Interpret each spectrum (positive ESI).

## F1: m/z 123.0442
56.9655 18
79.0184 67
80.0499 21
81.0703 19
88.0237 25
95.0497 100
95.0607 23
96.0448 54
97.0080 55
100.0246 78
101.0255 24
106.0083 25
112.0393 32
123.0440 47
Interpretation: Ion formula probably C7H7O2+. Retention time: 22 s.

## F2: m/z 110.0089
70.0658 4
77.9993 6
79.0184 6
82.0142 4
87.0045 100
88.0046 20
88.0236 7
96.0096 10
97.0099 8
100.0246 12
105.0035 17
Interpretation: Likely magnesium adduct ion: MgC3H4NO2+. (p = 0.94). Retention time: 24 s.

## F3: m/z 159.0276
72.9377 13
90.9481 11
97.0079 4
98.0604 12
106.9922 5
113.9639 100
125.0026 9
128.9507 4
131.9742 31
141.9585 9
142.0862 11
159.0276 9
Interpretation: Reads as inorganic or metal-containing ion. A better scan would help confirm this. (p = 0.78). Retention time: 20 s.

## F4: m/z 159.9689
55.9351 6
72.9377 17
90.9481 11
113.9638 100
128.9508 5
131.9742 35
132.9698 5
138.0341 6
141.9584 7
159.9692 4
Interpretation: Reads as inorganic or metal-containing ion. (p = 0.80). Retention time: 25 s.

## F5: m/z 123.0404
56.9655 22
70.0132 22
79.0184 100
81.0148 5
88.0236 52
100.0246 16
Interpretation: Likely magnesium adduct ion: MgC4H7N2O+. A better scan would help confirm this. (p = 0.85). Retention time: 13 s.

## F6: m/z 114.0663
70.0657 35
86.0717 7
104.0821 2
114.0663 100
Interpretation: Composition C4H8N3O+; not identified further. Retention time: 15 s.

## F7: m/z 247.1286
60.0305 5
72.0814 100 C4H10N+
73.0846 5
80.9483 8
84.0449 52 C4H6NO+
118.0863 75 C5H12NO2+
119.0895 6
124.0869 37
130.0497 23 C5H8NO3+
156.1527 6
184.0966 30 C9H14NO3+
224.9272 13
230.1022 20 C10H16NO5+
247.1284 17 C10H19N2O5+ (precursor)
Interpretation: Tentatively gamma-glutamylvaline, CC(C)C(NC(=O)CCC(N)C(=O)O)C(=O)O (C10H18N2O5, [M+H]+). Likely class: Carboxylic acids and derivatives. (p = 0.69). Retention time: 27 s.
Structure candidates for C10H18N2O5 [M+H]+, most likely first: gamma-glutamylvaline, CC(C)C(NC(=O)CCC(N)C(=O)O)C(=O)O, p=0.69 | 2-amino-5-[[(1S)-1-carboxybutyl]amino]-5-oxopentanoic acid, CCCC(NC(=O)CCC(N)C(=O)O)C(=O)O, p=0.04 | something else, p=0.27

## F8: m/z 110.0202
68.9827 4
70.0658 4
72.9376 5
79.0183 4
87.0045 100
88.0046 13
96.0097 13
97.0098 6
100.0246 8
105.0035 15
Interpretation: Likely magnesium adduct ion: MgC2H4N3O+. (p = 0.91). Retention time: 23 s.

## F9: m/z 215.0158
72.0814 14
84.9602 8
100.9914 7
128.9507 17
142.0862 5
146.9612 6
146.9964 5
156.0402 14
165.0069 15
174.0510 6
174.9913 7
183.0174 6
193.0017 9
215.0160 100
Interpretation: Ion formula probably C6H8NaO7+. A better scan would help confirm this. Retention time: 19 s.

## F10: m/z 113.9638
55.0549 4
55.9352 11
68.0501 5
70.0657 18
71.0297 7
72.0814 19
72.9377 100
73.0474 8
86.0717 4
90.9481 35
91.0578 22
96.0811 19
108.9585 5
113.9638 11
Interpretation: Likely iron adduct ion: FeC2H4NO+. (p = 0.97). Retention time: 25 s.

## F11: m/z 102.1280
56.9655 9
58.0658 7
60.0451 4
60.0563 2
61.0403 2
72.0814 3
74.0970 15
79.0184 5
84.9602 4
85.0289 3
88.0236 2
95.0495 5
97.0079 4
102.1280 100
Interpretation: Tentatively Triethylamine, CCN(CC)CC (C6H15N, [M+H]+). Retention time: 29 s.

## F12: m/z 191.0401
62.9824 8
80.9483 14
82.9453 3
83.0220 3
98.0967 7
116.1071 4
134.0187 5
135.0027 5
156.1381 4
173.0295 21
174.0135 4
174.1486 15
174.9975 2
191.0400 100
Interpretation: Losses from the precursor: NH3 to 174.0135, H2O to 173.0295. Retention time: 15 s.

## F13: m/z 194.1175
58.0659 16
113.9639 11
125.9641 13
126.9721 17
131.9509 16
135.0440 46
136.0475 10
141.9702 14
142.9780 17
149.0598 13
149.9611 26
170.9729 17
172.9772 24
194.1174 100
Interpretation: Composition C11H16NO2+; not identified further. A better scan would help confirm this. Retention time: 27 s.

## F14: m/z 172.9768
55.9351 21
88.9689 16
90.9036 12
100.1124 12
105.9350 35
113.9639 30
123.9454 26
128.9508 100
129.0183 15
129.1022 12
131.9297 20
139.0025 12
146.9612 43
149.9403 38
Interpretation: Reads as inorganic or metal-containing ion. (p = 0.80). Retention time: 19 s.

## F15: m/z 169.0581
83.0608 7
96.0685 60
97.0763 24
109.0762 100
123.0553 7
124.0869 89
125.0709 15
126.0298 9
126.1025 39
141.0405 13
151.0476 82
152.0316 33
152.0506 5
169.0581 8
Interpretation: Composition C5H10N2NaO3+; not identified further. Retention time: 15 s.

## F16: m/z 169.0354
70.0406 2
96.0685 2
98.0352 3 C3H4N3O+
100.1122 1
109.0763 3
124.0870 2
125.1075 1
126.0298 16 C4H4N3O2+
126.1027 1
128.0192 1
141.0405 27 C4H5N4O2+
151.0474 2
152.0089 7
169.0354 100 C5H5N4O3+ (precursor)
Interpretation: Likely Uric acid, O=c1[nH]c(=O)c2[nH]c(O)nc2[nH]1 (C5H4N4O3, [M+H]+). Likely class: Imidazopyrimidines. (p = 0.85). Retention time: 18 s.
Structure candidates for C5H4N4O3 [M+H]+, most likely first: Uric acid, O=c1[nH]c(=O)c2[nH]c(O)nc2[nH]1, p=0.85 | 2,4-dihydro-1H-pyrazolo[4,3-d]pyrimidine-3,5,7-trione, O=c1[nH]c(=O)c2[nH][nH]c(=O)c2[nH]1, p=0.04 | something else, p=0.11

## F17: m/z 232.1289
55.0550 8 C4H7+
72.0813 100 C4H10N+
73.0846 8
86.0968 21 C5H12N+
87.0556 39 C3H7N2O+
109.0205 7
115.0503 31 C4H7N2O2+
118.0864 98 C5H12NO2+
119.0894 9
129.0547 7 C6H9O3+
129.1022 31 C6H13N2O+
154.8993 7
175.1075 31 C7H15N2O3+
176.0656 42 C5H10N3O4+
Interpretation: [M+H]+ of C9H17N3O4; a weak lead is Gly-Gly-Val, CC(C)C(NC(=O)CNC(=O)CN)C(=O)O or something close to it. Likely class: Carboxylic acids and derivatives. (p = 0.65). Retention time: 24 s.
Structure candidates for C9H17N3O4 [M+H]+, most likely first: Gly-Gly-Val, CC(C)C(NC(=O)CNC(=O)CN)C(=O)O, p=0.65 | 2-[[2-[(2-aminoacetyl)amino]acetyl]amino]pentanoic acid, CCCC(NC(=O)CNC(=O)CN)C(=O)O, p=0.05 | something else, p=0.30

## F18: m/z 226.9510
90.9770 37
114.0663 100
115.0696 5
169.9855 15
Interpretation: Reads as inorganic or metal-containing ion. (p = 0.80). Retention time: 14 s.

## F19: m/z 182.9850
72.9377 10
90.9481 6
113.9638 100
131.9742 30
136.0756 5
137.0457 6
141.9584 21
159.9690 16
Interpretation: Reads as inorganic or metal-containing ion. (p = 0.80). Retention time: 18 s.

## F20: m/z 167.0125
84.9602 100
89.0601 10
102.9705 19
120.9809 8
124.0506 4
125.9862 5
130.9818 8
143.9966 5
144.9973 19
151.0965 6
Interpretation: Reads as inorganic or metal-containing ion. (p = 0.80). Retention time: 23 s.

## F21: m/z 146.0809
84.0448 80 C4H6NO+
84.0812 24 C5H10N+
86.0605 100 C4H8NO+
87.0445 6 C4H7O2+
87.0639 5
97.0080 6
100.0760 5 C5H10NO+
100.1124 26
102.0552 6 C4H8NO2+
128.0192 5
130.0079 4
130.0498 73 C5H8NO3+
130.0861 14
146.0809 6 C6H12NO3+ (precursor)
Interpretation: Likely 4-acetamidobutanoate, CC(=O)NCCCC(=O)O (C6H11NO3, [M+H]+). Likely class: Carboxylic acids and derivatives. (p = 0.82). Retention time: 22 s.
Structure candidates for C6H11NO3 [M+H]+, most likely first: 4-acetamidobutanoate, CC(=O)NCCCC(=O)O, p=0.82 | something else, p=0.18

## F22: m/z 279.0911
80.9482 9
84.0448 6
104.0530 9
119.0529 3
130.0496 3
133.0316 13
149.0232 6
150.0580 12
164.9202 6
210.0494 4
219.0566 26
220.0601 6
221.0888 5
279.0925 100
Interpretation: Fragments with one fitting formula: 84.0448 C4H6NO+. Often a marker: 84.0448 (glutamate or glutamine fragment); isomers are possible. Retention time: 29 s.

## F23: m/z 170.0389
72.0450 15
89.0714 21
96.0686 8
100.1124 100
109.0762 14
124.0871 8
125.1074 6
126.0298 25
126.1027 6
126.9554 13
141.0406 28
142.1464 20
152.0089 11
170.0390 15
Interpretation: Composition C5H5N4O3+; not identified further. What was isolated is the M+1 isotope of that ion. Retention time: 20 s.

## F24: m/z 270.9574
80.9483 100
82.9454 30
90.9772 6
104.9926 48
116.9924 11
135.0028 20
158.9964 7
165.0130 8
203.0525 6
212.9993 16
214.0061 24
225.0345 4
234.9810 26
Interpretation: Reads as inorganic or metal-containing ion. A better scan would help confirm this. (p = 0.78). Retention time: 17 s.

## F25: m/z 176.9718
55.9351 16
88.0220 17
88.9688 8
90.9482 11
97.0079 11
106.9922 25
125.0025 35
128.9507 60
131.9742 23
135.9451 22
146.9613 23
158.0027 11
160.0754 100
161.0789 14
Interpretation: Likely iron adduct ion: FeC3H7NO4+. (p = 0.90). Retention time: 26 s.

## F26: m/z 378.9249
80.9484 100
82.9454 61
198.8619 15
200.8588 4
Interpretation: Reads as inorganic or metal-containing ion. (p = 0.80). Retention time: 17 s.

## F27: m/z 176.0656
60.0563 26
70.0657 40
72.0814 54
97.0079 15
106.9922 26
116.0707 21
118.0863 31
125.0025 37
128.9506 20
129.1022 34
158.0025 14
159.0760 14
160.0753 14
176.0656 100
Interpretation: Not annotated. Retention time: 22 s.

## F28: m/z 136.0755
55.0550 4 C4H7+
55.9351 12
87.1003 8
91.0546 100 C7H7+
92.0498 6 C6H6N+
92.0579 6
94.0658 4 C6H8N+
118.0653 6 C8H8N+
119.0492 57 C8H7O+
128.9507 28
136.0756 91 C8H10NO+ (precursor)
Interpretation: Composition C8H10NO+; not identified further. A better scan would help confirm this. (p = 0.98). Retention time: 21 s.

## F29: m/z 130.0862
56.9655 4
83.0608 5
84.0448 100 C4H6NO+
84.0812 47 C5H10N+
85.0288 5 C4H5O2+
85.0482 5
88.0235 13
88.9530 11
130.0862 20 C6H12NO2+ (precursor)
Interpretation: Likely formula C6H11NO2 ([M+H]+, ion C6H12NO2+). Likely class: Carboxylic acids and derivatives. A better scan would help confirm this. (p = 0.91). Retention time: 13 s.
Structure candidates for C6H11NO2 [M+H]+, most likely first: Pipecolic acid, O=C(O)C1CCCCN1, p=0.32 | 2-(prop-1-en-2-ylamino)propanoic acid, C=C(C)NC(C)C(=O)O, p=0.07 | something else, p=0.61

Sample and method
Species: Homo sapiens
Instrument: Q Exactive
Material: blood plasma
Dataset: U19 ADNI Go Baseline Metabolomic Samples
